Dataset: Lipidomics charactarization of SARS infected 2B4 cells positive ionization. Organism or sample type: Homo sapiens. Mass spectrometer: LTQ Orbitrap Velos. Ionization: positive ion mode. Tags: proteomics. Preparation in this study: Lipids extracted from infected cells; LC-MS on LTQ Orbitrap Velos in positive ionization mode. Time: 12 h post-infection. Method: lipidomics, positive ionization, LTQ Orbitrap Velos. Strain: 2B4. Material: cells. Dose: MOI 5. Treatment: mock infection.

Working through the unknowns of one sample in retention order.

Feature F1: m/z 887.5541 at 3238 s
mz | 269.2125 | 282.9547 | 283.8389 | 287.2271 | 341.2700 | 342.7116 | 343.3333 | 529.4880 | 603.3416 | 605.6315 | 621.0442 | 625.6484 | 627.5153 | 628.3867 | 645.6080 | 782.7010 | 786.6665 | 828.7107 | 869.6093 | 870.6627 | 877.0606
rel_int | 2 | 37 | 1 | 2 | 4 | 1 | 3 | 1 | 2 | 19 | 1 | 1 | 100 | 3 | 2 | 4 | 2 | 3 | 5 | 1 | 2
ion | - | - | - | - | - | - | - | - | - | - | - | - | C37H71O7+ | - | - | - | - | - | - | - | -
A weak lead: PI 38:4, C47H83O13P, [M+H]+. Estimated probability 0.52.

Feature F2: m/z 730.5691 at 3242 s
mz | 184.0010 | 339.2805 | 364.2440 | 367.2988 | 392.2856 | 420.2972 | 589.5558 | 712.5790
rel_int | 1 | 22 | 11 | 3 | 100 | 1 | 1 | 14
Ion formula C41H81NO7P+; adduct and structure open.

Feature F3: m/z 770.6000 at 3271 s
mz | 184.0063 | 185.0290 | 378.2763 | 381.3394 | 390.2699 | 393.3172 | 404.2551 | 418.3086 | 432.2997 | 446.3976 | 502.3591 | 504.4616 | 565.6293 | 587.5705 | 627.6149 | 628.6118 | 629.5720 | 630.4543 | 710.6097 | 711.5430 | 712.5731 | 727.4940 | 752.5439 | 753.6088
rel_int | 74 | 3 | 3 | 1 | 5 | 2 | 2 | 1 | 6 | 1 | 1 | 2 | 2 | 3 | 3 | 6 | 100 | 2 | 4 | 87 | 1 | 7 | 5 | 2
Ion formula probably C44H85NO7P+. Estimated probability 0.64.

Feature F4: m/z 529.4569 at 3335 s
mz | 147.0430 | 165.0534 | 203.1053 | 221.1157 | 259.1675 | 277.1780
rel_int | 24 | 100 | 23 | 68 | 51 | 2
ion | C9H7O2+ | C9H9O3+ | C13H15O2+ | C13H17O3+ | C17H23O2+ | -
[M+H]+ of C35H60O3; a weak lead is CCCCCCCCCCCCCCCCCCOC(=O)C=Cc1cc(C(C)(C)C)c(O)c(C(C)(C)C)c1 or something close to it. Estimated probability 0.70.
Possible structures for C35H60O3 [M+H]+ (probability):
CCCCCCCCCCCCCCCCCCOC(=O)C=Cc1cc(C(C)(C)C)c(O)c(C(C)(C)C)c1, p=0.70
none of these, p=0.30

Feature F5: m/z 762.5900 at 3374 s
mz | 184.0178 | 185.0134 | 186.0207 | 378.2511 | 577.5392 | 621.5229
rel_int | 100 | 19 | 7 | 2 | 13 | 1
Ion formula probably C42H85NO8P+. Some main peaks are unassigned, so the spectrum may be mixed.

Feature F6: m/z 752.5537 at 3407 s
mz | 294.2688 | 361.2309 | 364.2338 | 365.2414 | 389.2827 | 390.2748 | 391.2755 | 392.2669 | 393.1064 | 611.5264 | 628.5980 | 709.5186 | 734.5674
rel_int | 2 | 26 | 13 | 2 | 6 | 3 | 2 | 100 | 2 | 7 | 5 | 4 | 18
ion | - | - | - | - | C28H37O+ | - | - | - | - | - | C42H78NO2+ | - | -
Ion formula probably C43H79NO7P+. Estimated probability 0.65.

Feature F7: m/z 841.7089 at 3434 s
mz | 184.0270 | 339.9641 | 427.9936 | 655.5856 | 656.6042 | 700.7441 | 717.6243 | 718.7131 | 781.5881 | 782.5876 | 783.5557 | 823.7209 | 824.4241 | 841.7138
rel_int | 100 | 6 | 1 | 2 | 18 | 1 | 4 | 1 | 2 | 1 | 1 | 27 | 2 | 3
ion | C8H9O3P+• | - | - | - | C40H83NO3P+ | - | - | - | - | - | - | - | - | C49H98N2O6P+ precursor
Ion formula probably C49H98N2O6P+. Estimated probability 0.62.

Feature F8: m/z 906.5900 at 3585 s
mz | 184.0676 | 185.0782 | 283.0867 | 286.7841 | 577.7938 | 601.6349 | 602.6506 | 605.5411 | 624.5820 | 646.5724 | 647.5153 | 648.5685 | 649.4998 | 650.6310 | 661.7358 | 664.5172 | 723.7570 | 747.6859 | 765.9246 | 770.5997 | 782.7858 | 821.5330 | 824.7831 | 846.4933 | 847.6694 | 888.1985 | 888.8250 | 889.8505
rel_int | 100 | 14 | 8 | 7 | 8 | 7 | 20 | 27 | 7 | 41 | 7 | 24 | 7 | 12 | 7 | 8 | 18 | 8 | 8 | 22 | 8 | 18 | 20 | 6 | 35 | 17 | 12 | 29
Ion formula probably C47H87NO13P+. What was isolated is the M+2 isotope of that ion.
